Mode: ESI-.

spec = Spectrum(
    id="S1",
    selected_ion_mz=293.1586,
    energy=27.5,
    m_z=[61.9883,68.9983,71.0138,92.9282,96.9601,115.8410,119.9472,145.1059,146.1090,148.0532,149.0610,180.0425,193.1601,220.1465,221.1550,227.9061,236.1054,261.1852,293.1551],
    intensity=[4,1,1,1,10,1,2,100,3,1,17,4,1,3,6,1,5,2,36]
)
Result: Candidate ion formulas, none certain: C17H25O2S- 0.48. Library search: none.

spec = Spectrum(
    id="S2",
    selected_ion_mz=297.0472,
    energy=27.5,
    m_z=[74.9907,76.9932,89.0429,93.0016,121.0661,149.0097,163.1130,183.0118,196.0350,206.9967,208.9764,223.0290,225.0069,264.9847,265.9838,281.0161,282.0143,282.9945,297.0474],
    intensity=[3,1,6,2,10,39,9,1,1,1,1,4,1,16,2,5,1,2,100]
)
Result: Formula: undetermined. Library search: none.

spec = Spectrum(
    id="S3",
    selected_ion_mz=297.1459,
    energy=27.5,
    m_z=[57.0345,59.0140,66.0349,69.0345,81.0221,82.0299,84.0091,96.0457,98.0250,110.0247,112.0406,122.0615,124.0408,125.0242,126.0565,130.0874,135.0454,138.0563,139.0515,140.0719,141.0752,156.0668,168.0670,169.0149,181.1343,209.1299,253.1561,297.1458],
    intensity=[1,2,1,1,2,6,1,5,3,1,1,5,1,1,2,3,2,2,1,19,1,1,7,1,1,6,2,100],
    annotation=["C3H5O-","C2H3O2-","C4H4N-","","","C4H4NO-","C3H2NO2-","C5H6NO-","C4H4NO2-","C5H4NO2-","","C7H8NO-","C6H6NO2-","C6H5O3-","C6H8NO2-","C6H12NO2-","C8H7O2-","C7H8NO2-","","C7H10NO2-","","C7H10NO3-","C8H10NO3-","","C10H17N2O-","C11H17N2O2- (loss of C3H4O3)","C13H21N2O3- (loss of CO2)","C14H21N2O5- precursor"]
)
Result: Likely formula C14H22N2O5 ([M-H]-, ion C14H21N2O5-). Confidence 0.79.

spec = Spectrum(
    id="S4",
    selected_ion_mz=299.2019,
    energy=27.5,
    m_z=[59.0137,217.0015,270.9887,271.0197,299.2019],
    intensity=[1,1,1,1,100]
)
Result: Likely formula C20H28O2 ([M-H]-, ion C20H27O2-).

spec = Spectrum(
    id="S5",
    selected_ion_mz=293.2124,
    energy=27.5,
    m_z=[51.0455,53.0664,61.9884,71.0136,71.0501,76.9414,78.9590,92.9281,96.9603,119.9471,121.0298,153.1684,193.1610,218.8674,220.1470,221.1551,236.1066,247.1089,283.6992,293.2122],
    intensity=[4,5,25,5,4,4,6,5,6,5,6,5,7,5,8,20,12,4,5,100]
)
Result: Tentative composition C18H29O3-.

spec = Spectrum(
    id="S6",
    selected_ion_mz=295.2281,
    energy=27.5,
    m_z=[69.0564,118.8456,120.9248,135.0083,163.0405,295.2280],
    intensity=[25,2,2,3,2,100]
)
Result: Composition C18H31O3-; not identified further.

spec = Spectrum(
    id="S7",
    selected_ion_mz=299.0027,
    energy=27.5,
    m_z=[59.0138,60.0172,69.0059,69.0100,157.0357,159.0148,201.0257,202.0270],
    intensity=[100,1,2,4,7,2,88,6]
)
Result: Losses from the precursor: H3PO4 to 201.0257. Low-mass fragments fit 59.0138 C2H3O2-. Formula: undetermined. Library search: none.

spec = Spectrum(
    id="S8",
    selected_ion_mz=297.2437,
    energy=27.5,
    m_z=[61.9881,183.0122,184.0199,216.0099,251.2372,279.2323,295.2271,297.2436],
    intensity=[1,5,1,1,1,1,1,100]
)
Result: Composition C18H33O3-; not identified further.

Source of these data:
Study organism: Persicaria chinensis
Instrument: Q Exactive
Study: Reference metabolome of Persicaria chinensis, several tissues, redundant spectra removed
